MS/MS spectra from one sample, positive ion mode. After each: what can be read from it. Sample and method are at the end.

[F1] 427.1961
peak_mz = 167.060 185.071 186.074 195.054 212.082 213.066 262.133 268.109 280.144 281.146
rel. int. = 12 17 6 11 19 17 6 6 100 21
assignment = [C11H7N2+] [C11H9N2O+] - [C12H7N2O+] [C12H10N3O+] [C12H9N2O2+] [C17H16N3+ (loss of C5H11NO5)] [C15H14N3O2+ (loss of C7H13NO3)] [C17H18N3O+ (loss of C5H9NO4)] -
Annotation: [M+H]+ of C22H26N4O5; a weak lead is CCC(C)C(NC(=O)c1cc2c(cn1)[nH]c1ccccc12)C(=O)NC(C(=O)O)C(C)O or something close to it. Retention time: 322 s.
Structure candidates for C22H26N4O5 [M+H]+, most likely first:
  CC(C)CC(NC(=O)c1cc2c(cn1)[nH]c1ccccc12)C(=O)NC(C(=O)O)C(C)O 30%
  CCC(C)C(NC(=O)c1cc2c(cn1)[nH]c1ccccc12)C(=O)NC(C(=O)O)C(C)O 29%
  not listed 41%

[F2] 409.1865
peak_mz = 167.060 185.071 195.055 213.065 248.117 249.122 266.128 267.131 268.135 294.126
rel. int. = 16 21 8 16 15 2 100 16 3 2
assignment = [C11H7N2+] [C11H9N2O+] [C12H7N2O+] [C12H9N2O2+ (loss of C10H16N2O2)] [C16H14N3+ (loss of C6H11NO4)] - [C16H16N3O+ (loss of C6H9NO3)] - - -
Annotation: [M+H]+ of C22H24N4O4; a weak lead is CC(C)C(NC(=O)c1cc2c(cn1)[nH]c1ccccc12)C(=O)N1CCCC1C(=O)O or something close to it. Retention time: 330 s.
Structure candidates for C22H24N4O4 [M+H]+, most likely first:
  CC(C)C(NC(=O)c1cc2c(cn1)[nH]c1ccccc12)C(=O)N1CCCC1C(=O)O 63%
  not listed 37%

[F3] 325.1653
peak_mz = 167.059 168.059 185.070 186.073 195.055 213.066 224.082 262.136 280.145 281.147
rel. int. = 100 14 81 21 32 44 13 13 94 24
assignment = [C11H7N2+ (loss of C7H14N2O2)] - [C11H9N2O+ (loss of C7H12N2O)] - [C12H7N2O+ (loss of C6H14N2O)] [C12H9N2O2+ (loss of C6H12N2)] [C13H10N3O+ (loss of C5H11NO)] [C17H16N3+ (loss of CH5NO2)] [C17H18N3O+ (loss of CH3NO)] -
Annotation: Ion C18H21N4O2+, likely [M+H]+ of C18H20N4O2; structure open. Retention time: 330 s.

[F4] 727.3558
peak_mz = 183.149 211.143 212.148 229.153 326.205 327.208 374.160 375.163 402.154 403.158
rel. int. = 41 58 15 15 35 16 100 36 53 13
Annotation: Unknown. Retention time: 331 s.

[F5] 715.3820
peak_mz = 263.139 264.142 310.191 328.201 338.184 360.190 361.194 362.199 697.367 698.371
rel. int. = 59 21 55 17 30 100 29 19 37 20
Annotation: Neutral losses: H2O to 697.367. Tentative formulas, best first: C42H52FN2O7+, score 0.34; C38H55N2O11+, score 0.15. Retention time: 332 s.

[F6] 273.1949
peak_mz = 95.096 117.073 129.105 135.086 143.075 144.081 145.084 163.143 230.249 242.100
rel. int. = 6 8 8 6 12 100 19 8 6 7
assignment = - - - - - [C10H10N+ (loss of C7H15NO)] - - - -
Annotation: Ion C17H25N2O+, likely [M+H]+ of C17H24N2O; structure open. Retention time: 343 s.
Structure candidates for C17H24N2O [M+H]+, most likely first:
  C7:0 Tryptamine, CCCCCCC(=O)NCCc1c[nH]c2ccccc12 (in silico) 10%
  CC(C)(C)CCC(=O)NCCc1c[nH]c2ccccc12 (in silico) 4%
  N-[2-(1H-indol-3-yl)ethyl]-2,4-dimethylpentanamide, CC(C)CC(C)C(=O)NCCc1c[nH]c2ccccc12 3%
  not listed 83%

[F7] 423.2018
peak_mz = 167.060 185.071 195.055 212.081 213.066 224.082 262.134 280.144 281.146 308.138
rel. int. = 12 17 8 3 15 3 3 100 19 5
assignment = [C11H7N2+] [C11H9N2O+] [C12H7N2O+] - [C12H9N2O2+] - - [C17H18N3O+ (loss of C6H9NO3)] - [C18H18N3O2+ (loss of C5H9NO2)]
Annotation: [M+H]+ of C23H26N4O4; a weak lead is CC(C)CC(NC(=O)c1cc2c(cn1)[nH]c1ccccc12)C(=O)N1CCCC1C(=O)O or something close to it. Retention time: 349 s.
Structure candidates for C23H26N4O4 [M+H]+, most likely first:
  CC(C)CC(NC(=O)c1cc2c(cn1)[nH]c1ccccc12)C(=O)N1CCCC1C(=O)O 67%
  CCC(C)C(NC(=O)c1cc2c(cn1)[nH]c1ccccc12)C(=O)N1CCCC1C(=O)O 6%
  not listed 27%

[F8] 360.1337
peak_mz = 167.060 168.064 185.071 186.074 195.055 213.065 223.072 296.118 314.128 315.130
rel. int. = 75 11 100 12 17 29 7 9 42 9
assignment = [C11H7N2+ (loss of C10H11NO3)] - [C11H9N2O+ (loss of C10H9NO2)] - [C12H7N2O+ (loss of C9H11NO2)] [C12H9N2O2+ (loss of C9H9NO)] - [C20H14N3+ (loss of CH2O2 + H2O)] [C20H16N3O+ (loss of CH2O2)] -
Annotation: [M+H]+ of C21H17N3O3, probably O=C(NC(Cc1ccccc1)C(=O)O)c1nccc2c1[nH]c1ccccc12. Class: Carboxylic acids and derivatives. Retention time: 359 s.
Structure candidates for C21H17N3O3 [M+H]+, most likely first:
  O=C(NC(Cc1ccccc1)C(=O)O)c1nccc2c1[nH]c1ccccc12 73%
  O=C(NC(Cc1ccccc1)C(=O)O)c1cc2c(cn1)[nH]c1ccccc12 6%
  not listed 21%

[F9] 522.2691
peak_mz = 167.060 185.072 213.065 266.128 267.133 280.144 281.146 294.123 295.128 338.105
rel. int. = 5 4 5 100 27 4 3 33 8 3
assignment = [C11H7N2+] - [C12H9N2O2+] - - - - - - -
Annotation: Ion C28H36N5O5+, likely [M+H]+ of C28H35N5O5; structure open. Retention time: 361 s.

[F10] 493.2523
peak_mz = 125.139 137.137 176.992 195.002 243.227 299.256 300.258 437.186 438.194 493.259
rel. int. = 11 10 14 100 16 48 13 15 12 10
assignment = - - [C3H7NaO5P+] - - [C18H35O3+ (loss of C3H8NaO6P)] - - - [C21H43NaO9P+ precursor]
Annotation: A weak lead: LPG 15:0, C21H43O9P, [M+Na]+. Another ion of the same compound would help confirm this. Retention time: 369 s.

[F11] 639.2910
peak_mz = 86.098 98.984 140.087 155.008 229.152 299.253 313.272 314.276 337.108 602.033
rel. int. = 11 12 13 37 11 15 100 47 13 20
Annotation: Low-mass fragments fit 86.098 C5H12N+. Retention time: 371 s.

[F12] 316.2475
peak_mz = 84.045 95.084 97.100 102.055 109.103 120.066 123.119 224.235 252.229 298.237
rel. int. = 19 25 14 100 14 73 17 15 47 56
assignment = [C4H6NO+] - [C7H13+] [C4H8NO2+] [C8H13+] [C4H10NO3+ (loss of C13H24O)] - - - [C17H32NO3+ (loss of H2O)]
Annotation: Best ion formula, uncertain: C17H34NO4+. This scan alone may not settle the call. Retention time: 375 s.

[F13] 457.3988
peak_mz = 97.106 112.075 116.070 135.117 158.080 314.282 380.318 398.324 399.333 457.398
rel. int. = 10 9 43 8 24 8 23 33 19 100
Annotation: Neutral losses: C3H9N to 398.324. Low-mass fragments fit 116.070 C5H10NO2+. Tentative formulas, best first: C26H53N2O4+, score 0.13. Retention time: 390 s.

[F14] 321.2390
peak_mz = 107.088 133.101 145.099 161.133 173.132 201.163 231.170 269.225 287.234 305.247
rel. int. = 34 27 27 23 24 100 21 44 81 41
assignment = [C8H11+] [C10H13+ (loss of C10H20O3)] - [C12H17+ (loss of C8H16O3)] [C13H17+ (loss of C7H16O3)] [C15H21+ (loss of C5H12O3)] - - - -
Annotation: Best ion formula, uncertain: C20H33O3+. This scan alone may not settle the call. Retention time: 444 s.

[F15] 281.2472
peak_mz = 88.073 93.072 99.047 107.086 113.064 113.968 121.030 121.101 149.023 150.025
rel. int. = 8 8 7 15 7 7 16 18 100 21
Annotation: Best ion formula, uncertain: C18H33O2+. Much of the strong signal is not assigned to this ion. Retention time: 447 s.

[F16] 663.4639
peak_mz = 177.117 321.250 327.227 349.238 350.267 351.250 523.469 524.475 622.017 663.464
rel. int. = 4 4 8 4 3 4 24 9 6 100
assignment = - - - - - - [C31H64NaO4+ (loss of C2H4O7)] - - [C33H68NaO11+ precursor]
Annotation: Best ion formula, uncertain: C33H68NaO11+. Another ion of the same compound would help confirm this. Retention time: 453 s.

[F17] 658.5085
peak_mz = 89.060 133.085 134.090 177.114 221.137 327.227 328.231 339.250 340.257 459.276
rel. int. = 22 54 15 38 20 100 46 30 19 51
assignment = [C4H9O2+] [C6H13O3+] - [C8H17O4+] [C10H21O5+] - - [C20H35O4+] - [C20H43O11+ (loss of C13H29N)]
Annotation: Best ion formula, uncertain: C33H72NO11+. This scan alone may not settle the call. Retention time: 454 s.

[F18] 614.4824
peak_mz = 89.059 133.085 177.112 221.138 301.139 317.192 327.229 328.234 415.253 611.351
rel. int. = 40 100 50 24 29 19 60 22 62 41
assignment = [C4H9O2+] [C6H13O3+] [C8H17O4+] [C10H21O5+] - - [C22H31O2+] - [C18H39O10+ (loss of C13H29N)] -
Annotation: Best ion formula, uncertain: C31H68NO10+. This scan alone may not settle the call. Retention time: 455 s.

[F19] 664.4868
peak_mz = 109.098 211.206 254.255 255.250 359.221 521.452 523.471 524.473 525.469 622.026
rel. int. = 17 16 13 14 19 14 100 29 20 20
assignment = - [C14H27O+] - - - - [C33H63O4+ (loss of C2H8NO4P)] - - -
Annotation: Ion C35H71NO8P+, likely [M+H]+ of C35H70NO8P; structure open. Retention time: 467 s.

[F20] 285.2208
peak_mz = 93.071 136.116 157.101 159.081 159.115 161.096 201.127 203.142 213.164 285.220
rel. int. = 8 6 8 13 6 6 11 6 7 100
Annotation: Best ion formula, uncertain: C20H29O+. Retention time: 470 s.

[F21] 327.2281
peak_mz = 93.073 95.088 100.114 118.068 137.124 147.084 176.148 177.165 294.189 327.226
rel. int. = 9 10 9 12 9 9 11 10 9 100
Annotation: Composition C20H32NaO2+; not identified further. Another ion of the same compound would help confirm this. Retention time: 477 s.

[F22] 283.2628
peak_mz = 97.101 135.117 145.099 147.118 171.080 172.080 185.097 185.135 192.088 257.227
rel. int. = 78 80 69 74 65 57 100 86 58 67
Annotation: Best ion formula, uncertain: C18H35O2+. This scan alone may not settle the call. Much of the strong signal is not assigned to this ion. Retention time: 479 s.

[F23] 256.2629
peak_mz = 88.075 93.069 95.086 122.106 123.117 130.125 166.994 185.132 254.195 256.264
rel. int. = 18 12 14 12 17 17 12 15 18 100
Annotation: Best ion formula, uncertain: C16H34NO+. This scan alone may not settle the call. Retention time: 481 s.

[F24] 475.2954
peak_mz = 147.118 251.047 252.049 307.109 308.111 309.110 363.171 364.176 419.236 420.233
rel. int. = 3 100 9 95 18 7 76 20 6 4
assignment = - - - [C16H20O4P+ (loss of C12H24)] - - [C20H28O4P+ (loss of C8H16)] - [C24H36O4P+ (loss of C4H8)] -
Annotation: Tentatively bis(2,4-ditert-butylphenyl) hydrogen phosphate, CC(C)(C)c1ccc(OP(=O)(O)Oc2ccc(C(C)(C)C)cc2C(C)(C)C)c(C(C)(C)C)c1 (C28H43O4P, [M+H]+). Retention time: 487 s.
Structure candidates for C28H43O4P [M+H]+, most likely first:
  bis(2,4-ditert-butylphenyl) hydrogen phosphate, CC(C)(C)c1ccc(OP(=O)(O)Oc2ccc(C(C)(C)C)cc2C(C)(C)C)c(C(C)(C)C)c1 55%
  not listed 45%

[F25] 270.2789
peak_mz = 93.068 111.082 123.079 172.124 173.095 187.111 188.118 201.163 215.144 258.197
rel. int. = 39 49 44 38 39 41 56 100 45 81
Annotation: Composition C17H36NO+; not identified further. This scan alone may not settle the call. Much of the strong signal is not assigned to this ion. Retention time: 493 s.

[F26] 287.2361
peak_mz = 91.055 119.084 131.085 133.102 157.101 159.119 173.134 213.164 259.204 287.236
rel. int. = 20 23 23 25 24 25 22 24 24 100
assignment = [C7H7+ (loss of C13H24O)] [C9H11+ (loss of C11H20O)] [C10H11+ (loss of C10H20O)] [C10H13+ (loss of C10H18O)] [C12H13+ (loss of C8H18O)] - [C13H17+ (loss of C7H14O)] [C16H21+ (loss of C4H10O)] [C18H27O+ (loss of C2H4)] [C20H31O+ precursor]
Annotation: Composition C20H31O+; not identified further. Retention time: 517 s.

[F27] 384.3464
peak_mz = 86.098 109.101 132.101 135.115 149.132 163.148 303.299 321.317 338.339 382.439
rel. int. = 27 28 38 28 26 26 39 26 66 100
assignment = [C5H12N+] [C8H13+] [C6H14NO2+] [C10H15+] [C11H17+] [C12H19+] - [C22H41O+ (loss of CH5NO2)] [C22H44NO+ (loss of CH2O2)] -
Annotation: Ion C23H46NO3+, likely [M+H]+ of C23H45NO3; structure open. Retention time: 525 s.
Structure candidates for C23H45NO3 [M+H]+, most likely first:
  23-amino-23-oxotricosanoic acid, NC(=O)CCCCCCCCCCCCCCCCCCCCCC(=O)O 19%
  not listed 81%

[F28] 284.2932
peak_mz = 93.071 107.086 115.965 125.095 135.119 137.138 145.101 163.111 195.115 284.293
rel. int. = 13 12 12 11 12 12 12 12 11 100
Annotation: Best ion formula, uncertain: C18H38NO+. This scan alone may not settle the call. Retention time: 527 s.

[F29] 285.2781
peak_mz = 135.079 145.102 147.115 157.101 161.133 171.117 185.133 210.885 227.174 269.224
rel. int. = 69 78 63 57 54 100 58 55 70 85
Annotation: Best ion formula, uncertain: C18H37O2+. This scan alone may not settle the call. Much of the strong signal is not assigned to this ion. Retention time: 553 s.

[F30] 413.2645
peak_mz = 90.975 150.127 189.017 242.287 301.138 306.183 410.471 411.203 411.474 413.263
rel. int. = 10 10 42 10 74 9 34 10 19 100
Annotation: Composition C24H38NaO4+; not identified further. This scan alone may not settle the call. Retention time: 566 s.

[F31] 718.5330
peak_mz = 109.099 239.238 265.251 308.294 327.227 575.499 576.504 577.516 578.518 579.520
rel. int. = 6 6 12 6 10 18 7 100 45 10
assignment = [C8H13+] [C16H31O+] [C18H33O+] [C20H38NO+] - - - [C37H69O4+ (loss of C2H8NO4P)] - -
Annotation: Ion C39H77NO8P+, likely [M+H]+ of C39H76NO8P; structure open. This scan alone may not settle the call. Retention time: 569 s.

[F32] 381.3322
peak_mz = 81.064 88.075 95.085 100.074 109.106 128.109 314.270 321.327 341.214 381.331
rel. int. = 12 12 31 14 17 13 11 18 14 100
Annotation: Low-mass fragments fit 128.109 C7H14NO+, 88.075 C4H10NO+. Retention time: 585 s.

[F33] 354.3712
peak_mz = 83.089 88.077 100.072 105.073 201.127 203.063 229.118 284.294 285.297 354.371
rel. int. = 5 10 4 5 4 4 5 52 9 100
assignment = - [C4H10NO+] - - - - - [C18H38NO+ (loss of C5H10)] - [C23H48NO+ precursor]
Annotation: Ion C23H48NO+, likely [M+H]+ of C23H47NO; structure open. Retention time: 591 s.
Structure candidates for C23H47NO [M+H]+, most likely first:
  amylamine-C18:0, CCCCCCCCCCCCCCCCCC(=O)NCCCCC 13%
  N-(3-methylbutyl)octadecanamide, CCCCCCCCCCCCCCCCCC(=O)NCCC(C)C 7%
  not listed 80%

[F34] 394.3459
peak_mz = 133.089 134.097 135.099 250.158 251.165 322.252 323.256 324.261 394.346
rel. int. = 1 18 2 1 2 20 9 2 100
assignment = - [C9H12N+] - - - [C23H32N+ (loss of C5H12)] - - [C28H44N+ precursor]
Annotation: Tentatively DODPA, CC(C)(C)CC(C)(C)c1ccc(Nc2ccc(C(C)(C)CC(C)(C)C)cc2)cc1 (C28H43N, [M+H]+). Retention time: 606 s.
Structure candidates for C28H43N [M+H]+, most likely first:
  DODPA, CC(C)(C)CC(C)(C)c1ccc(Nc2ccc(C(C)(C)CC(C)(C)C)cc2)cc1 70%
  CCCCCC(C)(C)c1ccc(Nc2ccc(C(C)(C)CCCCC)cc2)cc1 12%
  CCC(C)(C)C(C)(C)c1ccc(Nc2ccc(C(C)(C)C(C)(C)CC)cc2)cc1 4%
  not listed 14%

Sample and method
Source given for the study: environmental samples
Mass spectrometer: maXis
Preparation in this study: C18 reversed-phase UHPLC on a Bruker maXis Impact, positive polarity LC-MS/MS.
Setting: cave
Material: bacterial isolate
Project: Cave Bacteria Metabolic Profiling
Repository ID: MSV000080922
